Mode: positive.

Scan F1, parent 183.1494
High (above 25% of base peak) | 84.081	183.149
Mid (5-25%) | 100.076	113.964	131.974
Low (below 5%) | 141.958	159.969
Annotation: Likely formula C10H18N2O ([M+H]+, ion C10H19N2O+). tR 0.5 min.
Fragment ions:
84.081: C5H10N+ loss of C5H9NO
100.076: C5H10NO+ loss of C5H9N
183.149: precursor

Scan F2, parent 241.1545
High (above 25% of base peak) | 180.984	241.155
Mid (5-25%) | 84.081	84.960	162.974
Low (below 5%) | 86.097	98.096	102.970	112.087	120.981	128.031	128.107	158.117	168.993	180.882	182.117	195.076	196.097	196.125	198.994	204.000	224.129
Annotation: Best ion formula, uncertain: C12H21N2O3+. This spectrum alone may not be enough to confirm it. tR 0.6 min.

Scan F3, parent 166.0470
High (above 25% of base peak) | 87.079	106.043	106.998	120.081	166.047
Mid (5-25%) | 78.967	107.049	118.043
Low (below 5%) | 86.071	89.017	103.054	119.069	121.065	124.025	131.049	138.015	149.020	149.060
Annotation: Ion formula C4H12N3S2+; adduct and structure open. tR 0.7 min.
Fragment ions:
78.967: CH3S2+ loss of C3H9N3
106.998: C3H7S2+ loss of CH5N3
118.043: C3H8N3S+ loss of CH4S
166.047: precursor

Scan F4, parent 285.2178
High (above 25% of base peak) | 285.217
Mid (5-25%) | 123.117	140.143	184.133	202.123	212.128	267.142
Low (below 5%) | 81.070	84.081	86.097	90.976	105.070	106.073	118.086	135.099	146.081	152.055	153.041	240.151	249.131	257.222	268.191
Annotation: Best ion formula, uncertain: C15H29N2O3+. tR 0.8 min.
Fragment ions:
81.070: C6H9+
84.081: C5H10N+
86.097: C5H12N+ loss of C10H17NO3
105.070: C8H9+ loss of C7H20N2O3
118.086: C5H12NO2+ loss of C10H17NO
123.117: C9H15+ loss of C6H14N2O3
140.143: C9H18N+ loss of C6H11NO3
146.081: C6H12NO3+ loss of C9H17N
184.133: C10H18NO2+ loss of C5H11NO
212.128: C11H18NO3+ loss of C4H11N
257.222: C14H29N2O2+ loss of CO
268.191: C15H26NO3+ loss of NH3
285.217: precursor

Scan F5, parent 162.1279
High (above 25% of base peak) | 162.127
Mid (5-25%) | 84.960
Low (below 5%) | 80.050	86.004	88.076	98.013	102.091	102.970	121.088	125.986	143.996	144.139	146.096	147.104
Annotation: Small ions: 146.096 C10H12N+, 80.050 C5H6N+. tR 0.7 min.

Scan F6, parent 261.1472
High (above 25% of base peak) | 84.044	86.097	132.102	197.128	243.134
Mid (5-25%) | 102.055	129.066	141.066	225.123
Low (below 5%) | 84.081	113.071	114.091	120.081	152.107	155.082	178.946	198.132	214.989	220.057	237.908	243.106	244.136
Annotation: Small ions: 86.097 C5H12N+, 84.044 C4H6NO+. tR 0.7 min.

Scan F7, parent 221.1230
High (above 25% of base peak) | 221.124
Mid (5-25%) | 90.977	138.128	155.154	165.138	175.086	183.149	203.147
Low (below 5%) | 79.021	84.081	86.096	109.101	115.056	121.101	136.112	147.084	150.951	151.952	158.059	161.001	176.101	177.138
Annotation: Mass differences fit CH3NO to 176.101. tR 0.6 min.

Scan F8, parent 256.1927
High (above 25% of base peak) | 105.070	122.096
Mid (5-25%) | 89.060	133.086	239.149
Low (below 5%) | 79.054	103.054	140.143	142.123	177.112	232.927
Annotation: Small ions: 122.096 C8H12N+, 89.060 C4H9O2+. tR 0.7 min.

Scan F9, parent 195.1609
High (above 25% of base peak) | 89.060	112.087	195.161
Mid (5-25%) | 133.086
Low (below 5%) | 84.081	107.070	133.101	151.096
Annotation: Best ion formula, uncertain: C10H19N4+. tR 0.7 min.
Fragment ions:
112.087: C5H10N3+ loss of C5H9N
195.161: precursor

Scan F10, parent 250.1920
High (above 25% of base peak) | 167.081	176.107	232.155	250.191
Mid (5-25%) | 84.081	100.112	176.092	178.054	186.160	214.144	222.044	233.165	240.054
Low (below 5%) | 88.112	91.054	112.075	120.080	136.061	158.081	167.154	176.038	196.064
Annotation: Small ions: 100.112 C6H14N+, 84.081 C5H10N+. tR 0.5 min.

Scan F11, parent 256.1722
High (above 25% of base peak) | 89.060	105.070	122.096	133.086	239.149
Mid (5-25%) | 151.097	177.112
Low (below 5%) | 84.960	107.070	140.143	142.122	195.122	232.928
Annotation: Small ions: 122.096 C8H12N+. tR 0.7 min.

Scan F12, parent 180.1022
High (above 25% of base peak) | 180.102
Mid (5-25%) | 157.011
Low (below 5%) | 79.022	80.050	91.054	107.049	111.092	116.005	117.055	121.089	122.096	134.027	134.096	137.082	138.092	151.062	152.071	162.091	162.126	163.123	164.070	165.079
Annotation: Likely formula C10H13NO2 ([M+H]+, ion C10H14NO2+). tR 0.7 min.
Fragment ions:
80.050: C5H6N+ loss of C5H8O2
91.054: C7H7+ loss of C3H7NO2
107.049: C7H7O+ loss of C3H7NO
121.089: C8H11N+•
122.096: C8H12N+ loss of C2H2O2
134.096: C9H12N+ loss of CH2O2
138.092: C8H12NO+ loss of C2H2O
152.071: C8H10NO2+ loss of C2H4
162.091: C10H12NO+ loss of H2O
164.070: C9H10NO2+ loss of CH4
165.079: C9H11NO2+•
180.102: precursor
Candidates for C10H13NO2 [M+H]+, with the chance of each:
phenacetin, CCOc1ccc(NC(C)=O)cc1 0.13
something else 0.87

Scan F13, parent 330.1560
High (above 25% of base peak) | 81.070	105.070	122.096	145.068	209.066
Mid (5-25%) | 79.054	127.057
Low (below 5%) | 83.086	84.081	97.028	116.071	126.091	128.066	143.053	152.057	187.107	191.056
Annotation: Ranked ion formulas (unconfirmed): C16H28NO2S2+, score 0.71. If right, neutral C16H27NO2S2, [M+H]+. Assuming C16H28NO2S2+: main product ions: 209.066 C8H17O2S2+, 145.068 C7H13OS+, 127.057 C7H11S+, 122.096 C8H12N+, 116.071 C5H10NO2+, 105.070 C8H9+, 81.070 C6H9+, 79.054 C6H7+. tR 0.6 min.

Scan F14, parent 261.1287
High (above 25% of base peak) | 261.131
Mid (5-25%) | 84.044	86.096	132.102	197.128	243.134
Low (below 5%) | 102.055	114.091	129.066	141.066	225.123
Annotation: Small ions: 141.066 C6H9N2O2+, 102.055 C4H8NO2+, 86.096 C5H12N+, 84.044 C4H6NO+. tR 0.7 min.

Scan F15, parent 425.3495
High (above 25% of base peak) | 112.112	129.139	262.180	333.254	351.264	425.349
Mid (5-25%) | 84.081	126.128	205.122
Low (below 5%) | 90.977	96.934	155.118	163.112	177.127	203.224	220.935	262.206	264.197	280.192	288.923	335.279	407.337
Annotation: Ranked ion formulas (unconfirmed): C23H45N4O3+, score 0.63; C21H50N2O4P+, score 0.25. If right, neutral C23H44N4O3, [M+H]+. Assuming C23H45N4O3+: peaks explained: 407.337 C23H43N4O2+, 351.264 C20H35N2O3+, 333.254 C20H33N2O2+, 205.122 C13H17O2+, 129.139 C7H17N2+, 126.128 C8H16N+, 112.112 C7H14N+, 84.081 C5H10N+. tR 0.8 min.

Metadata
Organism: Tunicata
MS platform: Q Exactive
Preparation in this study: Frozen tunicate tissue extracted with dichloromethane-methanol (2:1); reverse phase C18 LC, ESI positive, Q Exactive.
This injection: method: C18 reverse phase, ESI positive, Q Exactive; extract: dichloromethane-methanol (2:1); material: tunicate tissue
Data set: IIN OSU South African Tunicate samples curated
